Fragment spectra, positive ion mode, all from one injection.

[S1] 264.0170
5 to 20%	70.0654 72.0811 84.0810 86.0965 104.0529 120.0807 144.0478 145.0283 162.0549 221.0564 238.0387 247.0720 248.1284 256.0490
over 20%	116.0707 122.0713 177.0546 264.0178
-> By mass alone: 70.0654 C4H8N+. No confident formula. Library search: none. RT = 1.6 min

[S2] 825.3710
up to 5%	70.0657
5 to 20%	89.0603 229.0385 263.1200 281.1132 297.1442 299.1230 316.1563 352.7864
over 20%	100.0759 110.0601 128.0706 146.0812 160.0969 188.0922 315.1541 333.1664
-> By mass alone: 146.0812 C6H12NO3+, 89.0603 C4H9O2+. No confident formula. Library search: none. RT = 0.7 min

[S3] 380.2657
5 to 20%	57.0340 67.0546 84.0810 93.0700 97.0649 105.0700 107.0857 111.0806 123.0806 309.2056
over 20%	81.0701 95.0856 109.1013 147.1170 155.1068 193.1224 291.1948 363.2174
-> Tentative composition C18H38NO7+. This scan alone may not settle the call. Confidence 0.71. RT = 2.6 min.
Assigned peaks: 309.2056 C18H29O4+; 291.1948 C18H27O3+; 193.1224 C12H17O2+; 155.1068 C9H15O2+; 147.1170 C11H15+; 123.0806 C8H11O+; 111.0806 C7H11O+; 109.1013 C8H13+; 107.0857 C8H11+; 105.0700 C8H9+; 97.0649 C6H9O+; 95.0856 C7H11+; 93.0700 C7H9+; 81.0701 C6H9+; 67.0546 C5H7+; 57.0340 C3H5O+

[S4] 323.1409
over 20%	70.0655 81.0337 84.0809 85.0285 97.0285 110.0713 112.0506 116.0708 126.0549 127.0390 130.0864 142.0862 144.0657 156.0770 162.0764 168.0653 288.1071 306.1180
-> Ranked ion formulas (unconfirmed): C16H23N2O3S+ (score 0.50, explains 85%). Top candidate: [M+H]+ of C16H22N2O3S. If C16H23N2O3S+: fragments: 306.1180 C16H20NO3S+, 288.1071 C16H18NO2S+, 168.0653 C8H10NO3+, 144.0657 C6H10NO3+, 142.0862 C7H12NO2+, 130.0864 C6H12NO2+, 127.0390 C6H7O3+, 126.0549 C6H8NO2+, 116.0708 C5H10NO2+, 97.0285 C5H5O2+, 85.0285 C4H5O2+, 84.0809 C5H10N+, 81.0337 C5H5O+, 70.0655 C4H8N+. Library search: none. RT = 0.3 min

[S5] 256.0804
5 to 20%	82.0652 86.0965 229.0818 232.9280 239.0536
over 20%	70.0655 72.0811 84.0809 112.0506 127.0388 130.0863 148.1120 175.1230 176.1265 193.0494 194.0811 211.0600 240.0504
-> Tentative composition C11H14NO6+. Confidence 0.78. RT = 0.8 min.
Assigned peaks: 240.0504 C10H10NO6+; 239.0536 C11H11O6+; 211.0600 C10H11O5+; 194.0811 C10H12NO3+; 193.0494 C10H9O4+; 127.0388 C6H7O3+; 84.0809 C5H10N+; 82.0652 C5H8N+; 72.0811 C4H10N+; 70.0655 C4H8N+

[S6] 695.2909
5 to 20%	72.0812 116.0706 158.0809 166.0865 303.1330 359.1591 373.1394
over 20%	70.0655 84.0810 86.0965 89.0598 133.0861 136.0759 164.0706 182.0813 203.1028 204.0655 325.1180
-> Tentative composition C30H48N4NaO11S+. This ion alone may not settle the call. Confidence 0.80. RT = 2.6 min.
Assigned peaks: 203.1028 C8H15N2O4+; 182.0813 C9H12NO3+; 166.0865 C9H12NO2+; 164.0706 C9H10NO2+; 158.0809 C7H12NO3+; 136.0759 C8H10NO+; 116.0706 C5H10NO2+; 89.0598 C4H9O2+; 86.0965 C5H12N+; 84.0810 C5H10N+; 72.0812 C4H10N+; 70.0655 C4H8N+

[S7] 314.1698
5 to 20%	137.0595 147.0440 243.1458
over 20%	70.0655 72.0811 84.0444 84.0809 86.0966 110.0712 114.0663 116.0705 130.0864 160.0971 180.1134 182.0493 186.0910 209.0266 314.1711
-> Tentative composition C14H24N3O5+. Confidence 0.61. RT = 0.6 min.
Assigned peaks: 314.1711 C14H24N3O5+ (precursor); 186.0910 C12H12NO+; 180.1134 C9H14N3O+; 160.0971 C7H14NO3+; 147.0440 C9H7O2+; 137.0595 C8H9O2+; 130.0864 C6H12NO2+; 116.0705 C5H10NO2+; 114.0663 C4H8N3O+; 110.0712 C5H8N3+; 86.0966 C5H12N+; 84.0809 C5H10N+; 84.0444 C4H6NO+; 72.0811 C4H10N+; 70.0655 C4H8N+

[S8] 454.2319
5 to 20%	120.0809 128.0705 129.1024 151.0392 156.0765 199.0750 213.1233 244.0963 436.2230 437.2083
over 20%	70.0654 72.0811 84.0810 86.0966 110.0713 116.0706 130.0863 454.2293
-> Losses from the precursor: NH3 to 437.2083, H2O to 436.2230. Ranked ion formulas (unconfirmed): C25H32N3O5+ (score 0.75, explains 100%). Top candidate: [M+H]+ of C25H31N3O5. If C25H32N3O5+: fragment formulas: 437.2083 C25H29N2O5+, 436.2230 C25H30N3O4+, 244.0963 C14H14NO3+, 213.1233 C10H17N2O3+, 199.0750 C13H11O2+, 156.0765 C6H10N3O2+, 151.0392 C8H7O3+, 130.0863 C6H12NO2+, 129.1024 C6H13N2O+, 128.0705 C6H10NO2+, 120.0809 C8H10N+, 116.0706 C5H10NO2+, 110.0713 C5H8N3+, 86.0966 C5H12N+, 84.0810 C5H10N+, 72.0811 C4H10N+, 70.0654 C4H8N+. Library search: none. RT = 1.9 min

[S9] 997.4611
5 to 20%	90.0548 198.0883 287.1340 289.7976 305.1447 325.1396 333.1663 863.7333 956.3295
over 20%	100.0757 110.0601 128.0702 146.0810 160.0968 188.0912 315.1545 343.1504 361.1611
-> By mass alone: 146.0810 C6H12NO3+, 90.0548 C3H8NO2+. No confident formula. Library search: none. RT = 0.8 min

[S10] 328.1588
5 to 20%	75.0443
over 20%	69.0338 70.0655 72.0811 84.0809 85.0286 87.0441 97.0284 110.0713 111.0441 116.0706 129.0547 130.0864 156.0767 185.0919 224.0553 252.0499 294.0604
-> Composition C12H26NO9+; not identified further. This scan alone may not settle the call. Confidence 0.94. RT = 0.5 min.
Assigned peaks: 129.0547 C6H9O3+; 111.0441 C6H7O2+; 97.0284 C5H5O2+; 87.0441 C4H7O2+; 85.0286 C4H5O2+; 75.0443 C3H7O2+; 69.0338 C4H5O+

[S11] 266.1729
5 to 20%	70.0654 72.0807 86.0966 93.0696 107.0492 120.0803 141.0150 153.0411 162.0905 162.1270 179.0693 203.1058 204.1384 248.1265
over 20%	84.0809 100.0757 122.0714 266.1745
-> Tentative composition C15H24NO3+. This scan alone may not settle the call. Confidence 0.78. RT = 2.1 min.
Assigned peaks: 266.1745 C15H24NO3+ (precursor); 204.1384 C13H18NO+; 203.1058 C13H15O2+; 179.0693 C10H11O3+; 162.1270 C11H16N+; 162.0905 C10H12NO+; 153.0411 C7H7NO3+•; 120.0803 C8H10N+; 107.0492 C7H7O+; 100.0757 C5H10NO+; 93.0696 C7H9+; 86.0966 C5H12N+; 84.0809 C5H10N+; 72.0807 C4H10N+; 70.0654 C4H8N+

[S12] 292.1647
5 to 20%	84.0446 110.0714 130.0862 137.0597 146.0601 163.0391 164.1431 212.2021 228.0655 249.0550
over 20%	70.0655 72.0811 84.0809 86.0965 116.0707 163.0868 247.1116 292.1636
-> Tentative composition C15H22N3O3+. This ion alone may not settle the call. Confidence 0.63. RT = 1.4 min.
Assigned peaks: 292.1636 C15H22N3O3+ (precursor); 164.1431 C11H18N+; 163.0868 C9H11N2O+; 163.0391 C9H7O3+; 146.0601 C9H8NO+; 137.0597 C8H9O2+; 130.0862 C6H12NO2+; 116.0707 C5H10NO2+; 110.0714 C5H8N3+; 86.0965 C5H12N+; 84.0809 C5H10N+; 84.0446 C4H6NO+; 72.0811 C4H10N+; 70.0655 C4H8N+

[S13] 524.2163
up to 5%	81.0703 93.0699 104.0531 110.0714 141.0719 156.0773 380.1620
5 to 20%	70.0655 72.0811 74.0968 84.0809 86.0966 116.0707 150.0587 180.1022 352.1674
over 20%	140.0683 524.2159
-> By mass alone: 116.0707 C5H10NO2+, 86.0966 C5H12N+, 84.0809 C5H10N+, 74.0968 C4H12N+, 72.0811 C4H10N+, 70.0655 C4H8N+. Often a marker: 86.0966 (leucine or isoleucine immonium); isomers are possible. No confident formula. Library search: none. RT = 2.8 min

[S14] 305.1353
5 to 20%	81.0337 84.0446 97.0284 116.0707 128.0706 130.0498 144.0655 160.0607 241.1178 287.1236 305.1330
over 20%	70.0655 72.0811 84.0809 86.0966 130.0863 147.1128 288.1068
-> Ion C12H21N2O7+, likely [M+H]+ of C12H20N2O7; structure open. This scan alone may not settle the call. Confidence 0.79. RT = 0.4 min.
Assigned peaks: 305.1330 C12H21N2O7+ (precursor); 288.1068 C12H18NO7+; 287.1236 C12H19N2O6+; 241.1178 C11H17N2O4+; 160.0607 C6H10NO4+; 147.1128 C6H15N2O2+; 144.0655 C6H10NO3+; 130.0863 C6H12NO2+; 130.0498 C5H8NO3+; 128.0706 C6H10NO2+; 116.0707 C5H10NO2+; 97.0284 C5H5O2+; 86.0966 C5H12N+; 84.0809 C5H10N+; 84.0446 C4H6NO+; 81.0337 C5H5O+; 72.0811 C4H10N+; 70.0655 C4H8N+

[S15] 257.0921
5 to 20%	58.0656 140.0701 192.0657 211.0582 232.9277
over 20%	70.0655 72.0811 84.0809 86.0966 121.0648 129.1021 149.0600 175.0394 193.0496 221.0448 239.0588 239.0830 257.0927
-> Reads as metal adduct ion. Confidence 0.59. RT = 1.0 min

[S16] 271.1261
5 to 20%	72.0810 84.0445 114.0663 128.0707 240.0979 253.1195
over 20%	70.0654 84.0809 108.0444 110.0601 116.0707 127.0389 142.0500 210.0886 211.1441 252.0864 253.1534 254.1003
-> Losses from the precursor: NH3 to 254.1003. By mass alone: 116.0707 C5H10NO2+, 84.0809 C5H10N+, 84.0445 C4H6NO+, 72.0810 C4H10N+, 70.0654 C4H8N+. Often a marker: 84.0809 (lysine or pipecolate immonium), 84.0445 (glutamate or glutamine fragment), 70.0654 (proline immonium); isomers are possible. No confident formula. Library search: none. RT = 0.5 min

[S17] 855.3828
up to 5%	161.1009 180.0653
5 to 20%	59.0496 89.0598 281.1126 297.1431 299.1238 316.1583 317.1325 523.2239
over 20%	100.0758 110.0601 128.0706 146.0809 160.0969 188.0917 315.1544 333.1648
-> By mass alone: 146.0809 C6H12NO3+, 89.0598 C4H9O2+, 59.0496 C3H7O+. No confident formula. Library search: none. RT = 0.6 min

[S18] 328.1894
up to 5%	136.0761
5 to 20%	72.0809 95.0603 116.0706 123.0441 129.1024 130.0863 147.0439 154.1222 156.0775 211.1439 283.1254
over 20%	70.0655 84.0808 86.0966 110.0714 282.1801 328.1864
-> Ion C15H26N3O5+, likely [M+H]+ of C15H25N3O5; structure open. Confidence 0.73. RT = 1.3 min.
Assigned peaks: 328.1864 C15H26N3O5+ (precursor); 282.1801 C14H24N3O3+; 211.1439 C11H19N2O2+; 156.0775 C6H10N3O2+; 154.1222 C9H16NO+; 147.0439 C9H7O2+; 136.0761 C8H10NO+; 130.0863 C6H12NO2+; 129.1024 C6H13N2O+; 123.0441 C7H7O2+; 116.0706 C5H10NO2+; 110.0714 C5H8N3+; 95.0603 C5H7N2+; 86.0966 C5H12N+; 84.0808 C5H10N+; 72.0809 C4H10N+; 70.0655 C4H8N+

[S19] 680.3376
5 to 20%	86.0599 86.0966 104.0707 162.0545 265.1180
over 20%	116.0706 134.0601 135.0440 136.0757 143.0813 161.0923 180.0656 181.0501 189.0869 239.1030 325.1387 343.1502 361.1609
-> By mass alone: 143.0813 C6H11N2O2+, 116.0706 C5H10NO2+, 104.0707 C4H10NO2+, 86.0966 C5H12N+, 86.0599 C4H8NO+. Often a marker: 86.0966 (leucine or isoleucine immonium); isomers are possible. No confident formula. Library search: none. RT = 1.4 min

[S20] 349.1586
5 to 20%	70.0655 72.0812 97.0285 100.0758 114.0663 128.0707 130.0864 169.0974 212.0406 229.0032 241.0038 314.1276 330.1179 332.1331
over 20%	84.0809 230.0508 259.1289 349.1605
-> Tentative composition C14H25N2O8+. This scan alone may not settle the call. Confidence 0.66. RT = 0.3 min.
Assigned peaks: 349.1605 C14H25N2O8+ (precursor); 332.1331 C14H22NO8+; 259.1289 C11H19N2O5+; 212.0406 C5H10NO8+; 169.0974 C8H13N2O2+; 130.0864 C6H12NO2+; 128.0707 C6H10NO2+; 100.0758 C5H10NO+; 97.0285 C5H5O2+; 84.0809 C5H10N+; 72.0812 C4H10N+; 70.0655 C4H8N+

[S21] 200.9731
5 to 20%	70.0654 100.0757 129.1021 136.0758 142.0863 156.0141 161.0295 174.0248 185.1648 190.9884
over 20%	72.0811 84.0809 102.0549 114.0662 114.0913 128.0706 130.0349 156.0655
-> No confident formula. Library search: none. RT = 0.3 min

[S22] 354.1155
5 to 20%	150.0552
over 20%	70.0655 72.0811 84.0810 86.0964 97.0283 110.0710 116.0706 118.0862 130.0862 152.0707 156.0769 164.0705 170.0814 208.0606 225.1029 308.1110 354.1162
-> Losses from the precursor: CH2O2 to 308.1110. By mass alone: 118.0862 C5H12NO2+, 116.0706 C5H10NO2+, 86.0964 C5H12N+, 84.0810 C5H10N+, 72.0811 C4H10N+, 70.0655 C4H8N+. Often a marker: 86.0964 (leucine or isoleucine immonium), 84.0810 (lysine or pipecolate immonium), 70.0655 (proline immonium); isomers are possible. Ranked ion formulas (unconfirmed): C14H21NNaO8+ (score 0.38, explains 93%). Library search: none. RT = 1.0 min

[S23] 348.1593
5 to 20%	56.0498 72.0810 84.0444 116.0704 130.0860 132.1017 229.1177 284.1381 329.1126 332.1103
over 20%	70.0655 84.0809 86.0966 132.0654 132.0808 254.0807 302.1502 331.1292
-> Tentative composition C14H26N3O5S+. Confidence 0.55. RT = 1.3 min.
Assigned peaks: 254.0807 C7H16N3O5S+; 229.1177 C10H17N2O4+; 132.1017 C6H14NO2+; 132.0808 C9H10N+; 132.0654 C5H10NO3+; 130.0860 C6H12NO2+; 116.0704 C5H10NO2+; 86.0966 C5H12N+; 84.0809 C5H10N+; 84.0444 C4H6NO+; 72.0810 C4H10N+; 70.0655 C4H8N+; 56.0498 C3H6N+

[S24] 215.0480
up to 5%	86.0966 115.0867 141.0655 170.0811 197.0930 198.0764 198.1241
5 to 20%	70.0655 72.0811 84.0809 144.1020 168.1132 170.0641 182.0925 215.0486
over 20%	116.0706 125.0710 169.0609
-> Tentative composition C8H11N2O3S+. This spectrum alone may not be enough to confirm it. Confidence 0.66. RT = 0.5 min.
Assigned peaks: 215.0486 C8H11N2O3S+ (precursor); 169.0609 C7H9N2O3+; 125.0710 C6H9N2O+; 116.0706 C5H10NO2+; 115.0867 C5H11N2O+; 84.0809 C5H10N+; 70.0655 C4H8N+

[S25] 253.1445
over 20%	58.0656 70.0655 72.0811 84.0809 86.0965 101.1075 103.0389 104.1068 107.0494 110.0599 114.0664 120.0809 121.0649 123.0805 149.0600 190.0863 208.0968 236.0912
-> By mass alone: 120.0809 C8H10N+, 103.0389 C4H7O3+, 101.1075 C5H13N2+, 86.0965 C5H12N+, 84.0809 C5H10N+, 72.0811 C4H10N+, 70.0655 C4H8N+, 58.0656 C3H8N+. Often a marker: 120.0809 (phenylalanine immonium), 86.0965 (leucine or isoleucine immonium), 84.0809 (lysine or pipecolate immonium); isomers are possible. No confident formula. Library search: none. RT = 1.1 min

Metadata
Organism or sample type: Mus musculus
Acquired on: Q Exactive
Study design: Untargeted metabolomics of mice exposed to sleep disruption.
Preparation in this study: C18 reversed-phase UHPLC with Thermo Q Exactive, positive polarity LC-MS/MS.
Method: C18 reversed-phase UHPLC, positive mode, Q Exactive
Strain: C57BL/6N
Treatment: sleep disruption (group not specified)
Data set: ONR MouseStudy
Keywords: Sleep disruption
MassIVE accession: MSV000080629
